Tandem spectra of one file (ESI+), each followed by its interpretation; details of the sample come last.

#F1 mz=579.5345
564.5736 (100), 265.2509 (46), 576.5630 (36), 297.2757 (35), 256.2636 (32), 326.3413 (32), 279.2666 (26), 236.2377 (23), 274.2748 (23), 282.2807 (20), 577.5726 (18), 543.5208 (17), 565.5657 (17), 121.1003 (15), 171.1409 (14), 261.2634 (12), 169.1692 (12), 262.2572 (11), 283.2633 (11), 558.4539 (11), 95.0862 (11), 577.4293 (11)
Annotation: Ion formula probably C37H71O4+. Some main peaks are unassigned, so the spectrum may be mixed. RT 559 s.

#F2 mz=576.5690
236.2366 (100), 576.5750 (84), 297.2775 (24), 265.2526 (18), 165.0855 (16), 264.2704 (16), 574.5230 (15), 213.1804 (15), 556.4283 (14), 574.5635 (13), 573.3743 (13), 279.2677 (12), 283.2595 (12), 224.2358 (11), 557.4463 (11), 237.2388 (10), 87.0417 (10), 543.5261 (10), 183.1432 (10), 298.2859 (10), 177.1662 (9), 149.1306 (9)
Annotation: Ranked ion formulas (unconfirmed): C38H74NO2+ 0.15. RT 561 s.

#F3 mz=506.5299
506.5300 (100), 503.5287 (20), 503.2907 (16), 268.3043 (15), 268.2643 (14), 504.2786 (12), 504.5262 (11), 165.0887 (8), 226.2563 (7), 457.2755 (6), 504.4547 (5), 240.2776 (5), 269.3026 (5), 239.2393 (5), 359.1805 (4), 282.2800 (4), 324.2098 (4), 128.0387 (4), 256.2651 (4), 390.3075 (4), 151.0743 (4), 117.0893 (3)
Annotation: Ion formula probably C34H68NO+. A better scan would help confirm this. RT 582 s.

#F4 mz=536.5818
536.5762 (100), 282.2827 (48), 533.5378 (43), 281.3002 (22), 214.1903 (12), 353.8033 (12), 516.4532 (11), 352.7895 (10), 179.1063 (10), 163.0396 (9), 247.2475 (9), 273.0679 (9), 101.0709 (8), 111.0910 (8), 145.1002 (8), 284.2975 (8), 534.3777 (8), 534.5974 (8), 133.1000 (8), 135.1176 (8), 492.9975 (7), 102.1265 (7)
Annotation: Small ions: 145.1002 C11H13+, 111.0910 C6H11N2+, 101.0709 C4H9N2O+. RT 588 s.

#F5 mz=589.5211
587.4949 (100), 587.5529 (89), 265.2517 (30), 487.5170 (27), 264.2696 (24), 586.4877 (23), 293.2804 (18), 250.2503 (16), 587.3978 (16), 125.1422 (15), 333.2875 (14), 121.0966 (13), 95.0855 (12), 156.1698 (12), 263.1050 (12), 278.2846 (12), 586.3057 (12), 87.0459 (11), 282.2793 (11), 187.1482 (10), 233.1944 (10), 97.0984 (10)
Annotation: Small ions: 121.0966 C4H13N2O2+, 95.0855 C7H11+. RT 605 s.

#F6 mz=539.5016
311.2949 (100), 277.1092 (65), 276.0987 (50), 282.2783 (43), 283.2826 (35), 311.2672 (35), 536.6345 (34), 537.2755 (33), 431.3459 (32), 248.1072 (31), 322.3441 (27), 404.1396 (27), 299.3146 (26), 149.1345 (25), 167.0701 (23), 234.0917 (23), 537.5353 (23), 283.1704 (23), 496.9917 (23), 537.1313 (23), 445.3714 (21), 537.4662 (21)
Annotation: Ion formula probably C34H67O4+. A better scan would help confirm this. Some main peaks are unassigned, so the spectrum may be mixed. RT 608 s.

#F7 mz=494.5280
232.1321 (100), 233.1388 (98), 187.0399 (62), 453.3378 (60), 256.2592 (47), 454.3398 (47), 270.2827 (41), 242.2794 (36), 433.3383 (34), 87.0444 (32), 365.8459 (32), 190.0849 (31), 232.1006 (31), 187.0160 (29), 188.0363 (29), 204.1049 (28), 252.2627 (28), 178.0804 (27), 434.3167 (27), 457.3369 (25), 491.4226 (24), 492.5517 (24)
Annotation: Small ions: 87.0444 C4H7O2+. RT 613 s.

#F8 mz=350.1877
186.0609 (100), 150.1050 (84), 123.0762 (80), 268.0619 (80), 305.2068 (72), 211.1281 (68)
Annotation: Ion formula probably C21H24N3O2+. A better scan would help confirm this. RT 614 s.

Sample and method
Organism: Homo sapiens
Acquired on: maXis
Study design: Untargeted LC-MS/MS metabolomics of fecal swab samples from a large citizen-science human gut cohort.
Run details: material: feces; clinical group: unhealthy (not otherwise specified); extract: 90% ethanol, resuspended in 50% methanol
Title: AmericanGut3K dataset
